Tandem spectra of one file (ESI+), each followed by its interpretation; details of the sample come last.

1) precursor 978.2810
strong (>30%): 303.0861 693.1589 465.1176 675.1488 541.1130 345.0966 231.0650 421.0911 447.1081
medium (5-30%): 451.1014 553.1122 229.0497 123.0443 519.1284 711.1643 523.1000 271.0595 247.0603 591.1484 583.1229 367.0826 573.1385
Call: Low-mass fragments fit 123.0443 C7H7O2+. Formula: undetermined. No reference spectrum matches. Elutes at 4.0 min.

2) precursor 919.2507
strong (>30%): 147.0441 [C9H7O2+]
medium (5-30%): 473.1074 [C23H21O11+] 371.0767 [C19H15O8+] 395.0748 353.0657 [C19H13O7+] 341.0658 [C18H13O7+] 425.0878 [C22H17O9+] 455.0970 [C23H19O10+] 419.0758 [C23H15O8+] 437.0874 [C23H17O9+]
weak (<5%): 539.1177 619.1494 407.0764 123.0437 82.9162 119.0488 225.0394 323.0545
Call: Ion formula probably C42H47O23+. Class: Flavonoids. Elutes at 4.0 min.

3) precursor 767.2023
strong (>30%): 353.0658 [C19H13O7+] 473.1080 [C23H21O11+] 395.0758 [C21H15O8+] 371.0762 [C19H15O8+] 341.0654 [C18H13O7+] 437.0871 [C23H17O9+] 455.0983 [C23H19O10+] 419.0764 [C23H15O8+] 425.0870 [C22H17O9+]
medium (5-30%): 407.0763 [C22H15O8+] 121.0288 [C7H5O2+] 323.0554 [C18H11O6+] 139.0391 [C7H7O3+] 611.1425 461.0878 365.0645 599.1367 377.0658 [C21H13O7+] 581.1266 503.0964 83.0496 [C5H7O+] 111.0442 [C6H7O2+]
Call: Likely formula C34H38O20 ([M+H]+, ion C34H39O20+). Elutes at 3.5 min.

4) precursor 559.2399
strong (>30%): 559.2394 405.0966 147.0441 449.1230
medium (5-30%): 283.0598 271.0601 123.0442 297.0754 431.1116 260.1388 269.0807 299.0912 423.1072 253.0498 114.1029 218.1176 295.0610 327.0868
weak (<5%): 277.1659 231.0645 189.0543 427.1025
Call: Low-mass fragments fit 123.0442 C7H7O2+, 114.1029 C5H12N3+. Formula: undetermined. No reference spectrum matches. Elutes at 1.9 min.

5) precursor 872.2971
strong (>30%): 395.1124 [C22H19O7+] 285.0754 [C16H13O5+] 257.0806 [C15H13O4+] 531.1649 [C30H27O9+] 421.1281 [C24H21O7+] 259.0601 [C14H11O5+]
medium (5-30%): 231.0650 [C13H11O4+] 147.0440 [C9H7O2+] 287.0909 [C16H15O5+] 557.1653 [C28H29O12+] 271.0806 [C12H15O7+] 149.0595 [C9H9O2+] 123.0443 [C7H7O2+] 447.1295 [C22H23O10+] 539.1553 [C28H27O11+]
weak (<5%): 435.1291 [C21H23O10+] 275.0915 377.1021 403.1045 273.0753 429.1198 151.0394
Call: Ion formula probably C42H50NO19+. Elutes at 3.8 min.

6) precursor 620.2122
strong (>30%): 405.0968 [C23H17O7+] 435.1073 [C24H19O8+]
medium (5-30%): 283.0602 [C16H11O5+] 423.1072 [C23H19O8+] 557.1444 [C31H25O10+ (C2H9NO lost)] 123.0443 [C7H7O2+] 345.0971 [C18H17O7+] 271.0604 [C15H11O5+] 575.1531 303.0865 [C16H15O6+] 231.0650 [C13H11O4+] 447.1071 [C25H19O8+]
weak (<5%): 255.0641 253.0501 [C15H9O4+] 297.0753 295.0597 465.1180 70.0658 285.0759 313.0709
Call: Likely formula C33H30O11 ([M+NH4]+, ion C33H34NO11+). Elutes at 1.9 min.

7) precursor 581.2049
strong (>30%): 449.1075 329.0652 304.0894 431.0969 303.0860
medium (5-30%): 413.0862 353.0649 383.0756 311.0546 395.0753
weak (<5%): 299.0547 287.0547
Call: Ion formula probably C22H38NaO16+. This ion alone may not settle the call. Elutes at 3.6 min.

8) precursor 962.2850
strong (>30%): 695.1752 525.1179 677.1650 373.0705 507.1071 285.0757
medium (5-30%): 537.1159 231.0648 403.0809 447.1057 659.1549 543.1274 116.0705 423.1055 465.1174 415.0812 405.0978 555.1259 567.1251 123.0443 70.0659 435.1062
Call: Low-mass fragments fit 123.0443 C7H7O2+, 116.0705 C5H10NO2+. Formula: undetermined. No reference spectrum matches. Elutes at 4.1 min.

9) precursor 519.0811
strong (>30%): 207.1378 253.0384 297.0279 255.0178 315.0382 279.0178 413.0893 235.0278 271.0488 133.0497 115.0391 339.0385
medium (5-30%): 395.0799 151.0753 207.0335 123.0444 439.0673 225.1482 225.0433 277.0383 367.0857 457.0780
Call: Low-mass fragments fit 151.0753 C9H11O2+, 133.0497 C5H9O4+, 123.0444 C7H7O2+, 115.0391 C5H7O3+. Formula: undetermined. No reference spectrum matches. Elutes at 3.8 min.

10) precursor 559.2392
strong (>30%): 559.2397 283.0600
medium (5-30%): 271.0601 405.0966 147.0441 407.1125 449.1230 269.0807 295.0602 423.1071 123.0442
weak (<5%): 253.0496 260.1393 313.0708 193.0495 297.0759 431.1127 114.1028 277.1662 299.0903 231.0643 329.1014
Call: Low-mass fragments fit 123.0442 C7H7O2+, 114.1028 C5H12N3+. Formula: undetermined. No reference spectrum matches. Elutes at 3.5 min.

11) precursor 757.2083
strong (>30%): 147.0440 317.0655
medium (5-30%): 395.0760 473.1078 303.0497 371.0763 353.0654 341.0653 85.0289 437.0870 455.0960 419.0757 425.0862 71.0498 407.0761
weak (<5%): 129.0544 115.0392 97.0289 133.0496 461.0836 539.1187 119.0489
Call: Tentative formulas, best first: C35H37N2O17+ 0.16. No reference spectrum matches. Elutes at 4.4 min.

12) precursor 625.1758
strong (>30%): 409.0918 355.0811 [C19H15O7+] 367.0810 [C20H15O7+] 487.1233 [C24H23O11+] 439.1022 469.1123 385.0912 [C20H17O8+] 457.1135 [C23H21O10+] 421.0917 433.0913 511.1238 [C26H23O11+] 379.0809 451.1019
medium (5-30%): 337.0704 [C19H13O6+] 553.1337 [C28H25O12+ (H8O4 lost)] 571.1437 [C28H27O13+ (3 H2O lost)] 325.0705 [C18H13O6+] 391.0807 475.1025 [C26H19O9+] 493.1118 [C26H21O10+] 535.1227 [C28H23O11+ (H10O5 lost)] 505.1280
Call: Ion formula C28H33O16+; adduct and structure open. Elutes at 2.0 min.

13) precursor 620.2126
strong (>30%): 405.0967 [C23H17O7+] 435.1073 [C24H19O8+]
medium (5-30%): 283.0598 [C16H11O5+] 423.1070 [C23H19O8+] 557.1445 [C31H25O10+ (C2H9NO lost)] 123.0442 [C7H7O2+] 345.0967 [C18H17O7+] 575.1544 [C31H27O11+ (C2H7N lost)] 303.0859 [C16H15O6+] 231.0651 [C13H11O4+] 271.0600 [C15H11O5+] 447.1079 [C25H19O8+]
weak (<5%): 255.0653 [C15H11O4+] 465.1175 253.0497 285.0757 297.0752 313.0705 295.0599
Call: Likely formula C33H30O11 ([M+NH4]+, ion C33H34NO11+). Elutes at 3.7 min.

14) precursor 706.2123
strong (>30%): 405.0971 [C23H17O7+] 384.1070 [C20H18NO7+] 536.1567 [C28H26NO10+] 476.1565 [C23H26NO10+] 421.0923 [C23H17O8+] 303.0864 [C16H15O6+] 231.0650 [C13H11O4+] 88.0399 [C3H6NO2+]
medium (5-30%): 353.0646 573.1382 [C31H25O11+] 324.1075 [C15H18NO7+] 139.0392 [C7H7O3+] 327.0855 [C18H15O6+] 423.1076 [C23H19O8+] 403.0822 [C23H15O7+] 123.0441 [C7H7O2+] 505.1129 [C27H21O10+] 283.0606 [C16H11O5+] 137.0235 [C7H5O3+] 144.0655 [C6H10NO3+] 271.0606 [C15H11O5+] 253.0493 [C15H9O4+]
Call: Likely formula C36H35NO14 ([M+H]+, ion C36H36NO14+). Elutes at 3.5 min.

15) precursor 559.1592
strong (>30%): 283.0599 [C16H11O5+] 271.0599 [C15H11O5+] 405.0966 [C23H17O7+]
medium (5-30%): 449.1231 [C25H21O8+] 123.0442 [C7H7O2+] 295.0599 [C17H11O5+] 407.1127 [C23H19O7+] 297.0756 [C17H13O5+] 253.0494 [C15H9O4+] 423.1075 [C23H19O8+] 431.1131 [C25H19O7+] 299.0912 [C17H15O5+] 193.0497 [C10H9O4+] 313.0703 [C17H13O6+] 231.0650 [C13H11O4+] 269.0804 [C16H13O4+] 151.0392 [C8H7O3+] 255.0656 [C15H11O4+]
weak (<5%): 243.0650 [C14H11O4+] 329.1021 285.0758 149.0598
Call: Likely formula C31H26O10 ([M+H]+, ion C31H27O10+). Elutes at 4.2 min.

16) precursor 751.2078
strong (>30%): 337.0700 [C19H13O6+] 355.0813 [C19H15O7+] 457.1128 [C23H21O10+] 379.0814 [C21H15O7+] 325.0719 421.0916 [C23H17O8+] 403.0809 [C23H15O7+] 439.1026 [C23H19O9+] 409.0922 [C22H17O8+]
medium (5-30%): 391.0804 [C22H15O7+] 121.0286 [C7H5O2+] 445.0922 307.0605 [C18H11O5+] 583.1436 [C29H27O13+] 139.0388 [C7H7O3+] 349.0715 [C20H13O6+] 336.8967 85.0288 [C4H5O2+] 595.1465 523.1259 649.1514 547.1293 [C22H27O16+]
Call: Likely formula C34H38O19 ([M+H]+, ion C34H39O19+). Class: Flavonoids. Elutes at 3.8 min.

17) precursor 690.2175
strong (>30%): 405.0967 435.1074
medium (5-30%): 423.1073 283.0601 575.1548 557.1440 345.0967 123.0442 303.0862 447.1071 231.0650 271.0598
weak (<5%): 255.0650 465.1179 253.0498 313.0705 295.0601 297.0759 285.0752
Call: Low-mass fragments fit 123.0442 C7H7O2+. Tentative formulas, best first: C36H36NO13+ 0.50. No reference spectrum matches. Elutes at 3.9 min.

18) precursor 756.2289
strong (>30%): 405.0967 [C23H17O7+] 435.1073 [C24H19O8+]
medium (5-30%): 283.0598 [C16H11O5+] 423.1073 [C23H19O8+] 557.1443 [C31H25O10+] 345.0968 [C18H17O7+] 575.1569 123.0442 [C7H7O2+] 303.0857 [C16H15O6+] 447.1061 231.0654 [C13H11O4+] 271.0601 [C15H11O5+]
weak (<5%): 253.0492 465.1159 255.0659 313.0701 297.0761 285.0759 295.0605
Call: Ion formula probably C40H38NO14+. Elutes at 4.1 min.

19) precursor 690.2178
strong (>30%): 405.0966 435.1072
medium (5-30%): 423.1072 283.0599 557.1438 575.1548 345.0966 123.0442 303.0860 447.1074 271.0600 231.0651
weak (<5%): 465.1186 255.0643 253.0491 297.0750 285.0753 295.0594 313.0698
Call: Tentative formulas, best first: C36H36NO13+ 0.65. Assuming C36H36NO13+: fragment formulas: 575.1548 C31H27O11+, 557.1438 C31H25O10+, 465.1186 C25H21O9+, 447.1074 C25H19O8+, 435.1072 C24H19O8+, 423.1072 C23H19O8+, 405.0966 C23H17O7+, 345.0966 C18H17O7+, 303.0860 C16H15O6+, 283.0599 C16H11O5+, 271.0600 C15H11O5+, 231.0651 C13H11O4+, 123.0442 C7H7O2+. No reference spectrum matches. Elutes at 3.3 min.

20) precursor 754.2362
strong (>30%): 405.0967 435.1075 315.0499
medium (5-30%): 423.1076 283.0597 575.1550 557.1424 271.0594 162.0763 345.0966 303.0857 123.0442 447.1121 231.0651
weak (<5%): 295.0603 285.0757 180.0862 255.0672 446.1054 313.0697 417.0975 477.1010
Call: Low-mass fragments fit 162.0763 C6H12NO4+, 123.0442 C7H7O2+. Formula: undetermined. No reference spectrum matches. Elutes at 1.9 min.

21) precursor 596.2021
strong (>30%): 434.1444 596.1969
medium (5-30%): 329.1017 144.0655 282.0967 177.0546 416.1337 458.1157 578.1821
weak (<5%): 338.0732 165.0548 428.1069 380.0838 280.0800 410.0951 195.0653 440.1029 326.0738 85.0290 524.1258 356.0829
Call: Low-mass fragments fit 144.0655 C6H10NO3+. Formula: undetermined. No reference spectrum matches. Elutes at 3.2 min.

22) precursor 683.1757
strong (>30%): 361.0705 [C21H13O6+] 513.1180 [C29H21O9+] 379.0800
medium (5-30%): 495.1064 [C29H19O8+] 391.0801 531.1288 [C29H23O10+] 373.0706 [C22H13O6+] 525.1182 [C30H21O9+] 403.0832 543.1275 [C30H23O10+] 215.0332 [C12H7O4+] 231.0660 [C13H11O4+] 313.0585 111.0290 [C2H7O5+] 142.0268 77.8704
Call: Likely formula C37H30O13 ([M+H]+, ion C37H31O13+). Class: Flavonoids. Elutes at 3.3 min.

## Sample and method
Organism: Dalbergia ecastaphyllum
Instrument: Orbitrap Fusion
Study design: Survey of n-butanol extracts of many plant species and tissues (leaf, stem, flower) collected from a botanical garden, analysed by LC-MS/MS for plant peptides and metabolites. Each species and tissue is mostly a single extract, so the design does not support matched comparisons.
Setting: botanical garden, adult live plants
Dataset: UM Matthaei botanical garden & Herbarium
